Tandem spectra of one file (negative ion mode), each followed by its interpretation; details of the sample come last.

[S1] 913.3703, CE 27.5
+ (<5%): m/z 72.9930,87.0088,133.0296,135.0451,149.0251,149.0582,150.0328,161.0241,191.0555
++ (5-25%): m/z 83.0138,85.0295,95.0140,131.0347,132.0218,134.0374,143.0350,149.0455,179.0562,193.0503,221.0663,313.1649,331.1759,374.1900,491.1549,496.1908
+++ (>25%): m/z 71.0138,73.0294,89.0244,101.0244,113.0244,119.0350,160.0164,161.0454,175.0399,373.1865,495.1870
Ion C43H61O21-, likely [M+HCOO]- of C42H60O19; structure open. Estimated probability 0.77.
Peak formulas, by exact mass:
71.0138 C3H3O2-
72.9930 C2HO3-
73.0294 C3H5O2-
83.0138 C4H3O2-
85.0295 C4H5O2-
87.0088 C3H3O3-
89.0244 C3H5O3-
95.0140 C5H3O2-
101.0244 C4H5O3-
113.0244 C5H5O3-
119.0350 C4H7O4-
131.0347 C5H7O4-
134.0374 C8H6O2-•
143.0350 C6H7O4-
149.0455 C5H9O5-
161.0454 C6H9O5-
175.0399 C10H7O3-
179.0562 C6H11O6-
193.0503 C10H9O4-
221.0663 C8H13O7-
331.1759 C16H27O7-
373.1865 C18H29O8-
495.1870 C24H31O11-

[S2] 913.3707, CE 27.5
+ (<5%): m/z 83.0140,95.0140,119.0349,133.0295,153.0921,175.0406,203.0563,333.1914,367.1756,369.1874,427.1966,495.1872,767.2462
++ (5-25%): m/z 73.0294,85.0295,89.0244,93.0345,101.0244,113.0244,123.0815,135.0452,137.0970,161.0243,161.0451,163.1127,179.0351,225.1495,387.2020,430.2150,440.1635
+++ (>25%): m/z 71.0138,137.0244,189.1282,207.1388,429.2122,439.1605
Tentative composition C43H61O21-. Estimated probability 0.57.
Peak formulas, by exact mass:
71.0138 C3H3O2-
73.0294 C3H5O2-
83.0140 C4H3O2-
85.0295 C4H5O2-
89.0244 C3H5O3-
93.0345 C6H5O-
101.0244 C4H5O3-
113.0244 C5H5O3-
123.0815 C8H11O-
135.0452 C8H7O2-
137.0244 C7H5O3-
137.0970 C9H13O-
161.0243 C9H5O3-
161.0451 C6H9O5-
163.1127 C11H15O-
179.0351 C9H7O4-
189.1282 C13H17O-
207.1388 C13H19O2-
225.1495 C13H21O3-
439.1605 C21H27O10-

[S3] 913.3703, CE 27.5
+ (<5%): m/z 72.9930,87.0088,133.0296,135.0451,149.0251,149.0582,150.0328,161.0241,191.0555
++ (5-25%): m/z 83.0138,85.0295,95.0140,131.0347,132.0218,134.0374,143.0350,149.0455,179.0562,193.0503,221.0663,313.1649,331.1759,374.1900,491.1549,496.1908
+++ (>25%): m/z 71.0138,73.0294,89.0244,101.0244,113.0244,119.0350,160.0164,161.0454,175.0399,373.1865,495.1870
Ion C43H61O21-, likely [M+HCOO]- of C42H60O19; structure open. Estimated probability 0.77.
Peak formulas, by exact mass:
71.0138 C3H3O2-
72.9930 C2HO3-
73.0294 C3H5O2-
83.0138 C4H3O2-
85.0295 C4H5O2-
87.0088 C3H3O3-
89.0244 C3H5O3-
95.0140 C5H3O2-
101.0244 C4H5O3-
113.0244 C5H5O3-
119.0350 C4H7O4-
131.0347 C5H7O4-
134.0374 C8H6O2-•
143.0350 C6H7O4-
149.0455 C5H9O5-
161.0454 C6H9O5-
175.0399 C10H7O3-
179.0562 C6H11O6-
193.0503 C10H9O4-
221.0663 C8H13O7-
331.1759 C16H27O7-
373.1865 C18H29O8-
495.1870 C24H31O11-

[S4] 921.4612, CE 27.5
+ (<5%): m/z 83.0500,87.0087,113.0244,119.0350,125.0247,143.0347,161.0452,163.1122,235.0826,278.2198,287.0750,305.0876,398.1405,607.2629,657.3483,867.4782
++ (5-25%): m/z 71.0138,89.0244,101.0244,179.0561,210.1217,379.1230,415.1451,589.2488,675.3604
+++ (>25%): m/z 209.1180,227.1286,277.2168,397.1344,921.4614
Small ions: 101.0244 C4H5O3-, 89.0244 C3H5O3-, 71.0138 C3H3O2-.

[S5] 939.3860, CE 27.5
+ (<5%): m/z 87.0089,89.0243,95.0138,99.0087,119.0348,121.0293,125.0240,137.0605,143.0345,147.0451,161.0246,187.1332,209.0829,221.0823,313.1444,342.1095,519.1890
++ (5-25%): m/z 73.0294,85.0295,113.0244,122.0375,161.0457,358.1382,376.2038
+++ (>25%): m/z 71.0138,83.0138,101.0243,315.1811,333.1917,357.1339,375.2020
Small ions: 161.0457 C6H9O5-, 113.0244 C5H5O3-, 101.0243 C4H5O3-, 85.0295 C4H5O2-, 83.0138 C4H3O2-, 73.0294 C3H5O2-, 71.0138 C3H3O2-. Often a marker: 113.0244 (hexuronic acid or hexose fragment); isomers are possible.

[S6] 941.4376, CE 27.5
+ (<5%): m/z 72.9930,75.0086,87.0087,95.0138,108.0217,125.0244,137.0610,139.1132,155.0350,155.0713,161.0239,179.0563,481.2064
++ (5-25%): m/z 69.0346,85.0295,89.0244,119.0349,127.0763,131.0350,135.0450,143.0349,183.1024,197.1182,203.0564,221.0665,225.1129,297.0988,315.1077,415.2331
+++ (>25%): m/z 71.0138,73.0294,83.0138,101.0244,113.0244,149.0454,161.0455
Small ions: 127.0763 C7H11O2-, 113.0244 C5H5O3-, 101.0244 C4H5O3-, 89.0244 C3H5O3-, 85.0295 C4H5O2-, 83.0138 C4H3O2-, 73.0294 C3H5O2-, 71.0138 C3H3O2-, 69.0346 C4H5O-. Often a marker: 113.0244 (hexuronic acid or hexose fragment), 89.0244 (lactate); isomers are possible.

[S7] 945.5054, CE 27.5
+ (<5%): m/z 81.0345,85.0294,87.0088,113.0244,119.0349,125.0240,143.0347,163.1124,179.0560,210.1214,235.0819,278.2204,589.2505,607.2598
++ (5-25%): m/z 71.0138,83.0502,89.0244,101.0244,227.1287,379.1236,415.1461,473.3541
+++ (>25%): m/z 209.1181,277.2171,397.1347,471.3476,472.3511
Small ions: 101.0244 C4H5O3-, 89.0244 C3H5O3-, 83.0502 C5H7O-, 71.0138 C3H3O2-.

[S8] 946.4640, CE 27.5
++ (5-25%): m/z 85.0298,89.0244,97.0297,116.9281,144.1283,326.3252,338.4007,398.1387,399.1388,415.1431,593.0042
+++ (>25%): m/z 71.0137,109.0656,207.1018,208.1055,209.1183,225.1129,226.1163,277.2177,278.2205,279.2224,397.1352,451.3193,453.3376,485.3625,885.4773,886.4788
Small ions: 97.0297 C5H5O2-, 89.0244 C3H5O3-, 85.0298 C4H5O2-, 71.0137 C3H3O2-. Often a marker: 89.0244 (lactate); isomers are possible.

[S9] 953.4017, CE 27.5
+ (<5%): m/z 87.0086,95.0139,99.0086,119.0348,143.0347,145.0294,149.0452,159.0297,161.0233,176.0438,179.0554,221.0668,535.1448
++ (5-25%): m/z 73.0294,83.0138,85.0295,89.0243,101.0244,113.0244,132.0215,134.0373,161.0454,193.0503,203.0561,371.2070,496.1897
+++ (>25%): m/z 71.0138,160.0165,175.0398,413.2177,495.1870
Small ions: 113.0244 C5H5O3-, 101.0244 C4H5O3-, 89.0243 C3H5O3-, 85.0295 C4H5O2-, 83.0138 C4H3O2-, 73.0294 C3H5O2-, 71.0138 C3H3O2-.

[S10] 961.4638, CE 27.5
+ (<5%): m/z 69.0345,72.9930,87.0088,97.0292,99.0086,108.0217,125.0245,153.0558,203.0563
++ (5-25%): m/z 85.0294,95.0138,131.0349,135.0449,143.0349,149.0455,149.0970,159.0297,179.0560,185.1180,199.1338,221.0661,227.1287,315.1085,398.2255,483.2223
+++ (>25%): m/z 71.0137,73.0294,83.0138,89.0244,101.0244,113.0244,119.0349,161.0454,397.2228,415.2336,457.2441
Tentative composition C46H73O21-. Estimated probability 0.66.
Peak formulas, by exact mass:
69.0345 C4H5O-
71.0137 C3H3O2-
72.9930 C2HO3-
73.0294 C3H5O2-
83.0138 C4H3O2-
85.0294 C4H5O2-
87.0088 C3H3O3-
89.0244 C3H5O3-
95.0138 C5H3O2-
97.0292 C5H5O2-
99.0086 C4H3O3-
101.0244 C4H5O3-
113.0244 C5H5O3-
119.0349 C4H7O4-
131.0349 C5H7O4-
135.0449 C8H7O2-
143.0349 C6H7O4-
149.0455 C5H9O5-
149.0970 C10H13O-
159.0297 C6H7O5-
161.0454 C6H9O5-
179.0560 C6H11O6-
185.1180 C10H17O3-
199.1338 C11H19O3-
203.0563 C8H11O6-
227.1287 C12H19O4-
315.1085 C14H19O8-
397.2228 C21H33O7-
415.2336 C21H35O8-
457.2441 C23H37O9-

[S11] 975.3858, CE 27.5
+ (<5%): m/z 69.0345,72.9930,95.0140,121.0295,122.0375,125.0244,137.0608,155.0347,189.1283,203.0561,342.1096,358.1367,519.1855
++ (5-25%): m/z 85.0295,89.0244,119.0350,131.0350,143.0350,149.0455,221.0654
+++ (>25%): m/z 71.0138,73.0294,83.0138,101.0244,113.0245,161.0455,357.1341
Small ions: 119.0350 C4H7O4-, 113.0245 C5H5O3-, 101.0244 C4H5O3-, 89.0244 C3H5O3-, 85.0295 C4H5O2-, 83.0138 C4H3O2-, 73.0294 C3H5O2-, 71.0138 C3H3O2-. Often a marker: 113.0245 (hexuronic acid or hexose fragment); isomers are possible.

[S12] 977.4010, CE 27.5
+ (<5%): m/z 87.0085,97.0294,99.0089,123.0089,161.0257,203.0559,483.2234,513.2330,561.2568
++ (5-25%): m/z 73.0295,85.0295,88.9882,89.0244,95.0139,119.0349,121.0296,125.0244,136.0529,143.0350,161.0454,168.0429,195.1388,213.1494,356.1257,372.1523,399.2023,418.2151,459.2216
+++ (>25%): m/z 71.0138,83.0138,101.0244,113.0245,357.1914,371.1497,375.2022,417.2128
Small ions: 125.0244 C6H5O3-, 113.0245 C5H5O3-, 101.0244 C4H5O3-, 95.0139 C5H3O2-, 89.0244 C3H5O3-, 85.0295 C4H5O2-, 83.0138 C4H3O2-, 73.0295 C3H5O2-, 71.0138 C3H3O2-. Often a marker: 113.0245 (hexuronic acid or hexose fragment); isomers are possible.

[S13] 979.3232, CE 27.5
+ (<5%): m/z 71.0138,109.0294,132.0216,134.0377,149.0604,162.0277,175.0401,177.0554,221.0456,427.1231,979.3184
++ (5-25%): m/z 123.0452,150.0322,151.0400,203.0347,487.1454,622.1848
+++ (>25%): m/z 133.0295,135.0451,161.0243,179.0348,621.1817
Small ions: 151.0400 C8H7O3-, 123.0452 C7H7O2-.

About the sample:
Species named by the depositors: Forsythia viridissima
MS platform: Q Exactive
Study: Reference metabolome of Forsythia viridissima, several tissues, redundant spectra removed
